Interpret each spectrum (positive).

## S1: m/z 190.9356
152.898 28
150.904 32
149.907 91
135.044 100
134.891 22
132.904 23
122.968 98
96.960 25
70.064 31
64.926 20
Likely inorganic or metal-containing ion. Confidence 0.65. Retention 0.3 min.

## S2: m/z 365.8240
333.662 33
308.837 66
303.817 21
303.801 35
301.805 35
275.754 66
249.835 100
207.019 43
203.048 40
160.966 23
Likely inorganic or metal-containing ion. Confidence 0.65. Retention 0.4 min.

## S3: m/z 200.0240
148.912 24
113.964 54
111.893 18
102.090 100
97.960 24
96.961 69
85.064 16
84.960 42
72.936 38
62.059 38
Unknown. Retention 0.5 min.

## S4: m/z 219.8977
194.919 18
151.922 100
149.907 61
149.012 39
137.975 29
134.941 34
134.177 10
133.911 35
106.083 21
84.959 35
Likely inorganic or metal-containing ion. Confidence 0.65. Retention 0.5 min.

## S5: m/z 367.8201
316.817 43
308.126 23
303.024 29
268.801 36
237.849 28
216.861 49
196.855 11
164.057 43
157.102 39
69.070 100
Small ions: 157.102 C12H13+, 69.070 C5H9+. Retention 0.5 min.

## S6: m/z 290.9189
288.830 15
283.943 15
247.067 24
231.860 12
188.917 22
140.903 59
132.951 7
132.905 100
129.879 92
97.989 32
Likely inorganic or metal-containing ion. Confidence 0.65. Retention 0.5 min.

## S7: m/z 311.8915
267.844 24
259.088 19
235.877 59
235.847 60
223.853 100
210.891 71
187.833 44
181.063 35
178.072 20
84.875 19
Likely inorganic or metal-containing ion. Confidence 0.65. Retention 0.6 min.

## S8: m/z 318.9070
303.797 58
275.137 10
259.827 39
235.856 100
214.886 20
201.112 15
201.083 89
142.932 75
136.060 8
Likely inorganic or metal-containing ion. Confidence 0.65. Retention 0.6 min.

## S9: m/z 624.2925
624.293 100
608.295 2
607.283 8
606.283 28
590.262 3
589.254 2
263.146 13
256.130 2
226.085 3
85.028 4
Precursor loses H2O to 606.283. Small ions: 85.028 C4H5O2+. Retention 0.7 min.

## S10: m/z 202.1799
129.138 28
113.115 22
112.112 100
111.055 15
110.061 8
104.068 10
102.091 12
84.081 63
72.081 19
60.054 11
C11H24NO2+; most likely C11H23NO2 as [M+H]+. No structure assigned. Confidence 0.88. Retention 0.8 min.
Assigned peaks: 112.112: C7H14N+; 102.091: C5H12NO+; 84.081: C5H10N+; 72.081: C4H10N+

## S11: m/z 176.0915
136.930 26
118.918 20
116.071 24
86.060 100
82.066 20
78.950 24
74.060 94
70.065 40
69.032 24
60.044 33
C7H14NO4+; most likely C7H13NO4 as [M+H]+. No structure assigned. Confidence 0.83. Retention 0.8 min.
Candidates for C7H15NO5 [M+H-H2O]+, with the chance of each: N-Methylglucosamine, CNC(C=O)C(O)C(O)C(O)CO, p=0.18; RefChem:934833, CNC1C(O)OC(CO)C(O)C1O, p=0.09; 3-amino-6-(hydroxymethyl)-4-methoxyoxane-2,5-diol, COC1C(N)C(O)OC(CO)C1O, p=0.07; none of these, p=0.66
Assigned peaks: 116.071: C5H10NO2+; 86.060: C4H8NO+; 74.060: C3H8NO+; 70.065: C4H8N+; 60.044: C2H6NO+

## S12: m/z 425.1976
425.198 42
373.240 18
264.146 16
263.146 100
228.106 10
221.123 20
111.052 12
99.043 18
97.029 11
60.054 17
Ion formula probably C14H29N6O9+. Confidence 0.58. Retention 0.8 min.
Candidates for C14H28N6O9 [M+H]+, with the chance of each: N=C(N)NC1C(O)C(O)C(OC2OC(CO)C(O)C(O)C2O)C(NC(=N)N)C1O (in silico), p=0.11; none of these, p=0.89
Assigned peaks: 425.198: C14H29N6O9+ (precursor); 264.146: C12H18N5O2+; 263.146: C8H19N6O4+; 221.123: C7H17N4O4+; 97.029: C5H5O2+

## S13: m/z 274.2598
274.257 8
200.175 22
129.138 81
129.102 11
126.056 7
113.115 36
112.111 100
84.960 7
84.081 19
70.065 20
Small ions: 129.138 C7H17N2+, 129.102 C6H13N2O+, 70.065 C4H8N+. Commonly read as 70.065 (proline immonium), though other structures fit. Retention 0.8 min.

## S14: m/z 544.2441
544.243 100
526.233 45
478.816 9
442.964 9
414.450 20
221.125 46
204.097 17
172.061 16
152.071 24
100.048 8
Precursor loses H2O to 526.233. Small ions: 152.071 C8H10NO2+. Tentative formulas, best first: C31H34N3O6+, score 0.44. Retention 0.9 min.

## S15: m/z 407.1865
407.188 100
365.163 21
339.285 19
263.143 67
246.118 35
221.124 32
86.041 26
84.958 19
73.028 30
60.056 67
Small ions: 73.028 C3H5O2+. Retention 0.9 min.

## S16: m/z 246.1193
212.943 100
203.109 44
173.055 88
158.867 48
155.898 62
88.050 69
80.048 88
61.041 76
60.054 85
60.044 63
Ion formula probably C8H16N5O4+. This ion alone may not settle the call. Some main peaks are unassigned, so the spectrum may be mixed. Retention 0.9 min.

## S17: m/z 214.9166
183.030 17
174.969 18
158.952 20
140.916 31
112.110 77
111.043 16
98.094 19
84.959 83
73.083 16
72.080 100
Precursor loses C2H2O3 to 140.916. Retention 0.9 min.

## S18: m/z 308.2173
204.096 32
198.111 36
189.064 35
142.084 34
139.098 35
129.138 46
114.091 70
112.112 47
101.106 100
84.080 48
Small ions: 129.138 C7H17N2+, 112.112 C7H14N+. Retention 0.9 min.

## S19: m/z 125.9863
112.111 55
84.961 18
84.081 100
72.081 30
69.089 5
Likely inorganic or metal-containing ion. This scan alone may not settle the call. Confidence 0.78. Retention 1.0 min.

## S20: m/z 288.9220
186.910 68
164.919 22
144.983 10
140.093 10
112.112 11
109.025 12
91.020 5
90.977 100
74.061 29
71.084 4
Small ions: 74.061 C3H8NO+. Retention 1.0 min.

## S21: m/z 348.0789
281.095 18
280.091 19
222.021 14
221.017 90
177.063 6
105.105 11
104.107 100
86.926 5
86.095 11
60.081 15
Small ions: 104.107 C5H14NO+, 60.081 C3H10N+. Commonly read as 104.107 (choline), though other structures fit. Tentative formulas, best first: C10H24NO6P2S+, score 0.40. Retention 1.0 min.

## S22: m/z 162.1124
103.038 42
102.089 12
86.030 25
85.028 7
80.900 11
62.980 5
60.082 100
Composition C7H16NO3+; not identified further. Retention 1.2 min.

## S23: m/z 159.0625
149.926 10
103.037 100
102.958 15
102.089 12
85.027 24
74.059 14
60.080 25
Not annotated. Retention 1.3 min.

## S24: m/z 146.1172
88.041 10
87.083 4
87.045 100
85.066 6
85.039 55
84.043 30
Composition C7H16NO2+; not identified further. Retention 1.3 min.

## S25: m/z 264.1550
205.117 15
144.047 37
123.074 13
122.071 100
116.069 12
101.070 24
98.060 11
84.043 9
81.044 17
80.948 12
Unassigned. Retention 1.3 min.

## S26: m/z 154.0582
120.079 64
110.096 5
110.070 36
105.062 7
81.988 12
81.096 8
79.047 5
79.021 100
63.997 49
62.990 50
Ion formula probably C4H9N3NaO2+. This ion alone may not settle the call. Some main peaks are unassigned, so the spectrum may be mixed. Retention 1.4 min.

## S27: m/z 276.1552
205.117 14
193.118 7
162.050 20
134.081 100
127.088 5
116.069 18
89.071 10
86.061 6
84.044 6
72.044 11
Small ions: 134.081 C5H12NO3+, 89.071 C3H9N2O+, 86.061 C4H8NO+, 84.044 C4H6NO+, 72.044 C3H6NO+. Tentative formulas, best first: C11H22N3O5+, score 0.27. Retention 1.4 min.

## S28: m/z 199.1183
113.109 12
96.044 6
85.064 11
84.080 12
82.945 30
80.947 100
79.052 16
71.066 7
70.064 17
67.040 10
Small ions: 84.080 C5H10N+, 70.064 C4H8N+. Commonly read as 70.064 (proline immonium), though other structures fit. Retention 1.5 min.

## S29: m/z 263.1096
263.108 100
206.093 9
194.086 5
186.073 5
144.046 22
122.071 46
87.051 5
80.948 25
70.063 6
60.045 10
Small ions: 122.071 C6H8N3+, 60.045 C2H6NO+. Retention 1.5 min.

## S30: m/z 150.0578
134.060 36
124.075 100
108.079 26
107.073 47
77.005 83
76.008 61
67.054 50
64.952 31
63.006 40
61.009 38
Composition C5H12NO2S+; not identified further. This scan alone may not settle the call. Some main peaks are unassigned, so the spectrum may be mixed. Retention 1.5 min.

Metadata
Source: Homo sapiens
MS platform: 6540 Q-TOF LC/MS
Study design: Human MAIT cells from healthy donors were stimulated for 16 h with cytokines (IL-12/IL-18), anti-CD3/CD28 antibodies or both, and compared with unstimulated cells. The study asks how TCR-dependent and TCR-independent stimulation change the intracellular metabolome.
Sample: treatment: IL-12/IL-18 plus anti-CD3/CD28; time: 16 h; material: MAIT cells (CD161+ TCR Va7.2+), intracellular extract
Dataset: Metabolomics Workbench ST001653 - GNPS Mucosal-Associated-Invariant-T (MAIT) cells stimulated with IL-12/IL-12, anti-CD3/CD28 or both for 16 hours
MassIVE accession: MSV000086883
